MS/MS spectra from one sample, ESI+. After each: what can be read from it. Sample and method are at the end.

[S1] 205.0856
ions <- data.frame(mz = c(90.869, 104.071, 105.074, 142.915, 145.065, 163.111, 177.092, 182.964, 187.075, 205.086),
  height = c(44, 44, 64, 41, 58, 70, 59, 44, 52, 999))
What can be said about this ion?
Ion formula probably C12H13O3+. Elutes at 15.2 min.

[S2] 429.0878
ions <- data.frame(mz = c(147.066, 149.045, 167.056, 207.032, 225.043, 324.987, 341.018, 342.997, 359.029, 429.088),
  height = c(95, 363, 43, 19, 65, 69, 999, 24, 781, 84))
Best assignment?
Likely siloxane background ion. Elutes at 16.1 min.

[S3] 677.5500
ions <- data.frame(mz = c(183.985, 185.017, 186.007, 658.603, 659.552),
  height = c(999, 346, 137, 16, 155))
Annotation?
Likely inorganic or metal-containing ion. This scan alone may not settle the call. Elutes at 16.0 min.

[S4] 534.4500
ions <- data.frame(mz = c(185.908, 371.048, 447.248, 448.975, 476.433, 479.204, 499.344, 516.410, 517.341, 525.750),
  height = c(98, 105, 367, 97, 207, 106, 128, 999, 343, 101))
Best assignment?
Ion formula probably C33H60NO4+. Much of the strong signal is not assigned to this ion. Elutes at 15.7 min.

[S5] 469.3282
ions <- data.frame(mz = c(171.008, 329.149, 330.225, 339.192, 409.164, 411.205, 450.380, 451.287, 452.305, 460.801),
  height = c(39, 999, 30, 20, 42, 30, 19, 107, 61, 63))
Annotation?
Ion formula probably C28H46NaO4+. This ion alone may not settle the call. Much of the strong signal is not assigned to this ion. Elutes at 14.8 min.

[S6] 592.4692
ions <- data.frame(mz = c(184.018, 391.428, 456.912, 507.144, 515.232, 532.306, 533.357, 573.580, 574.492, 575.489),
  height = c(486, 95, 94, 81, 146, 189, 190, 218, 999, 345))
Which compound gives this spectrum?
The ion is C32H67NO6P+. This scan alone may not settle the call. Much of the strong signal is not assigned to this ion. Elutes at 14.5 min.

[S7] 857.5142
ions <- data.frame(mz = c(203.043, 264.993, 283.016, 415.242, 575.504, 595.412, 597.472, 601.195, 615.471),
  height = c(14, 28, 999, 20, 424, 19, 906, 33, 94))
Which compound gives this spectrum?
Likely formula C43H79O13P ([M+Na]+, ion C43H79NaO13P+). Elutes at 15.2 min.
Peak formulas, by exact mass: 575.504 C37H67O4+ | 615.471 C33H69NaO6P+

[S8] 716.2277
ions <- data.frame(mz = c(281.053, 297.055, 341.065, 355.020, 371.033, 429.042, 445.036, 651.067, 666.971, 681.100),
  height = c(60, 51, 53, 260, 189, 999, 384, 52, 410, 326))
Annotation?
Likely siloxane background ion. This scan alone may not settle the call. Elutes at 15.0 min.

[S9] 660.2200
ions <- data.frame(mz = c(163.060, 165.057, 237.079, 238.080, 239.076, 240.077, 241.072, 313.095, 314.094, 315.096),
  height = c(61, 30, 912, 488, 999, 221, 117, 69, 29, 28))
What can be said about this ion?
Tentative formulas, best first: C31H38N3O11S+ (score 0.10, explains 92%). Elutes at 16.6 min.

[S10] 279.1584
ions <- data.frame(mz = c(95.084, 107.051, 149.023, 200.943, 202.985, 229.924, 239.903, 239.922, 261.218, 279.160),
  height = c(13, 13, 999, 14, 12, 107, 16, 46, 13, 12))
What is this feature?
Likely formula C16H22O4 ([M+H]+, ion C16H23O4+). Likely class: Benzene and substituted derivatives. Elutes at 15.7 min.
Peak formulas, by exact mass: 149.023 C8H5O3+ | 279.160 C16H23O4+ (precursor)
Candidates for C16H22O4 [M+H]+, with the chance of each: Dibutyl phthalate, CCCCOC(=O)c1ccccc1C(=O)OCCCC 30% | Diisobutyl phthalate, CC(C)COC(=O)c1ccccc1C(=O)OCC(C)C 8% | MEHP, CCCCC(CC)COC(=O)c1ccccc1C(=O)O 5% | Octyl hydrogen phthalate, CCCCCCCCOC(=O)c1ccccc1C(=O)O 5% | not listed 52%

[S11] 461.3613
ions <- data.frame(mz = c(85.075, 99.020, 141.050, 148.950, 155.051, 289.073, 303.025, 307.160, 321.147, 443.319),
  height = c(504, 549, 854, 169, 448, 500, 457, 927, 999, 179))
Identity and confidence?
The ion is C29H49O4+. This scan alone may not settle the call. Much of the strong signal is not assigned to this ion. Elutes at 15.8 min.

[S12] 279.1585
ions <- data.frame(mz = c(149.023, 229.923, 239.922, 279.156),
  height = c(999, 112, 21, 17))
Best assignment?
Likely formula C16H22O4 ([M+H]+, ion C16H23O4+). Likely class: Benzene and substituted derivatives. Elutes at 16.2 min.
Peak formulas, by exact mass: 149.023 C8H5O3+ | 279.156 C16H23O4+ (precursor)
Candidates for C16H22O4 [M+H]+, with the chance of each: Dibutyl phthalate, CCCCOC(=O)c1ccccc1C(=O)OCCCC 30% | Diisobutyl phthalate, CC(C)COC(=O)c1ccccc1C(=O)OCC(C)C 8% | MEHP, CCCCC(CC)COC(=O)c1ccccc1C(=O)O 5% | Octyl hydrogen phthalate, CCCCCCCCOC(=O)c1ccccc1C(=O)O 5% | not listed 52%

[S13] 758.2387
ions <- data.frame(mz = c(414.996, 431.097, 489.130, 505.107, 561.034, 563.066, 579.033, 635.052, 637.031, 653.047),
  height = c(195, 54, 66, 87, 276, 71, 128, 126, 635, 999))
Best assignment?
Likely siloxane background ion. This scan alone may not settle the call. Elutes at 15.4 min.

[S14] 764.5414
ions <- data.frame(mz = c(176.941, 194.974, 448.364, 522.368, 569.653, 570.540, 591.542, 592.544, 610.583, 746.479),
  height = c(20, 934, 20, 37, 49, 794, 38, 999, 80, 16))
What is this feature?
Ion formula probably C40H79NO10P+. This scan alone may not settle the call. Elutes at 16.1 min.

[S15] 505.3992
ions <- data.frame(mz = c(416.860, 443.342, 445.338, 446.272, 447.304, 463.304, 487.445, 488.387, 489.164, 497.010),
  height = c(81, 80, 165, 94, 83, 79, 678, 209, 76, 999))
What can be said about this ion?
Ion formula probably C30H53N2O4+. This scan alone may not settle the call. Much of the strong signal is not assigned to this ion. Elutes at 16.0 min.

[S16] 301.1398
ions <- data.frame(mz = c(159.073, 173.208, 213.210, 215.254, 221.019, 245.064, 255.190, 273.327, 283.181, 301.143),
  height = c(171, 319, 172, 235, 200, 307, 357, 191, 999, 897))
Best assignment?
Ion formula probably C16H22NaO4+. This scan alone may not settle the call. Elutes at 15.8 min.

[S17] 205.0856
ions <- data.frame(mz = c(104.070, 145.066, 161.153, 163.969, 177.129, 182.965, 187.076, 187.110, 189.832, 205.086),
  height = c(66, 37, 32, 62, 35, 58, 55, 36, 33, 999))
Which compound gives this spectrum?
The ion is C12H13O3+. This scan alone may not settle the call. Elutes at 14.8 min.

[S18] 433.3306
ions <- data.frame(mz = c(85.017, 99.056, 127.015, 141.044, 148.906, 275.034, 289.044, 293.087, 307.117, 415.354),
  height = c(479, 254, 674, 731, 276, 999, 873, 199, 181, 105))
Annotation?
Ion formula probably C27H45O4+. This scan alone may not settle the call. Much of the strong signal is not assigned to this ion. Elutes at 14.7 min.

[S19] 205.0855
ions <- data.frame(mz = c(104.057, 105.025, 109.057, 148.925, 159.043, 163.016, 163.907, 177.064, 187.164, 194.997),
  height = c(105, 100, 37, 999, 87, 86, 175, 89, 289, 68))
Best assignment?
Ion formula probably C12H13O3+. This scan alone may not settle the call. Much of the strong signal is not assigned to this ion. Elutes at 15.7 min.

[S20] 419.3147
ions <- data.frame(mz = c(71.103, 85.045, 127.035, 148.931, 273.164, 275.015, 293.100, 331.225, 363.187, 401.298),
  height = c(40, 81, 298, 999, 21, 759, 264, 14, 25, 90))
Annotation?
The ion is C26H43O4+. This scan alone may not settle the call. Much of the strong signal is not assigned to this ion. Elutes at 14.6 min.

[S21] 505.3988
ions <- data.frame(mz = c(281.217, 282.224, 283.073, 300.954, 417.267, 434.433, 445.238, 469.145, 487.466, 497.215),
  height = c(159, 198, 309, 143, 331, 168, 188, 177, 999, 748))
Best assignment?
Ion formula probably C30H53N2O4+. This scan alone may not settle the call. Much of the strong signal is not assigned to this ion. Elutes at 15.3 min.

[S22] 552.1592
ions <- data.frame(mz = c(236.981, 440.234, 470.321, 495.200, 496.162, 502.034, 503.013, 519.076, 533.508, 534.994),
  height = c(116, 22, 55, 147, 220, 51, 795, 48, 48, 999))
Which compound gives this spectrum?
Likely siloxane background ion. This scan alone may not settle the call. Elutes at 15.1 min.

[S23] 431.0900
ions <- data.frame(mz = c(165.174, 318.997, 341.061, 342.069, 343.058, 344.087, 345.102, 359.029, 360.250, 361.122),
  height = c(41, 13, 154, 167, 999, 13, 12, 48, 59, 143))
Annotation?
Likely inorganic or metal-containing ion. This scan alone may not settle the call. Elutes at 16.3 min.

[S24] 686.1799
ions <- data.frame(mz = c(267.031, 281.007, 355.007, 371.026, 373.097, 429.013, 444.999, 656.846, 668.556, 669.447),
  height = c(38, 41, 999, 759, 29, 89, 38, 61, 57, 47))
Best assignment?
Likely siloxane background ion. This scan alone may not settle the call. Elutes at 16.0 min.

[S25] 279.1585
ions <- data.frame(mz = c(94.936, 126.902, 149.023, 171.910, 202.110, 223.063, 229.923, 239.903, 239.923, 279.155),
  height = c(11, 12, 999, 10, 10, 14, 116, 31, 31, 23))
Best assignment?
Likely formula C16H22O4 ([M+H]+, ion C16H23O4+). Likely class: Benzene and substituted derivatives. Elutes at 15.3 min.
Peak formulas, by exact mass: 149.023 C8H5O3+
Candidates for C16H22O4 [M+H]+, with the chance of each: Dibutyl phthalate, CCCCOC(=O)c1ccccc1C(=O)OCCCC 30% | Diisobutyl phthalate, CC(C)COC(=O)c1ccccc1C(=O)OCC(C)C 8% | MEHP, CCCCC(CC)COC(=O)c1ccccc1C(=O)O 5% | Octyl hydrogen phthalate, CCCCCCCCOC(=O)c1ccccc1C(=O)O 5% | not listed 52%

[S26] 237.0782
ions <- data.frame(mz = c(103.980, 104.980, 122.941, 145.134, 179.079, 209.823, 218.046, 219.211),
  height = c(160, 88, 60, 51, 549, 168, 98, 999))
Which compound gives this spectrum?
Ion formula probably C12H14ClN2O+. This scan alone may not settle the call. Much of the strong signal is not assigned to this ion. Elutes at 16.6 min.

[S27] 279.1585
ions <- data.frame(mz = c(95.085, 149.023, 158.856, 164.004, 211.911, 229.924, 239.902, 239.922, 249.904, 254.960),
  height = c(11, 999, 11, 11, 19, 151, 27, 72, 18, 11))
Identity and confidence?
Likely formula C16H22O4 ([M+H]+, ion C16H23O4+). Likely class: Benzene and substituted derivatives. This scan alone may not settle the call. Elutes at 14.7 min.
Peak formulas, by exact mass: 149.023 C8H5O3+
Candidates for C16H22O4 [M+H]+, with the chance of each: Octyl hydrogen phthalate, CCCCCCCCOC(=O)c1ccccc1C(=O)O 22% | Diisobutyl phthalate, CC(C)COC(=O)c1ccccc1C(=O)OCC(C)C 6% | Dibutyl phthalate, CCCCOC(=O)c1ccccc1C(=O)OCCCC 6% | not listed 66%

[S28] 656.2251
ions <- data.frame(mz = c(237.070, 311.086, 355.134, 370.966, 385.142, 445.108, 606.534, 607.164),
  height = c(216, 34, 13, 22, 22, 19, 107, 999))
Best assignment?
Tentative formulas, best first: C40H34NO8+ (score 0.22, explains 81%). Elutes at 16.7 min.

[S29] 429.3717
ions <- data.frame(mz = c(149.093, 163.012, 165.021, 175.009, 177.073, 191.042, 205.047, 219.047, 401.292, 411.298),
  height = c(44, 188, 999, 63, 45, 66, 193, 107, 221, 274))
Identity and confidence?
The ion is C29H49O2+. This scan alone may not settle the call. Much of the strong signal is not assigned to this ion. Elutes at 15.8 min.

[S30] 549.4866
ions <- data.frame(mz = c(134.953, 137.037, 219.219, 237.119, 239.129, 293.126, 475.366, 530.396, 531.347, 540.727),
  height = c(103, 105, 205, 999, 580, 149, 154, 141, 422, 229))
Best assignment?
The ion is C35H65O4+. This scan alone may not settle the call. Much of the strong signal is not assigned to this ion. Elutes at 14.7 min.

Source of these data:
Organism or sample type: Homo sapiens
Mass spectrometer: LTQ Velos ETD
Material: blood plasma
Method: LC-MS/MS lipidomics positive mode
Clinical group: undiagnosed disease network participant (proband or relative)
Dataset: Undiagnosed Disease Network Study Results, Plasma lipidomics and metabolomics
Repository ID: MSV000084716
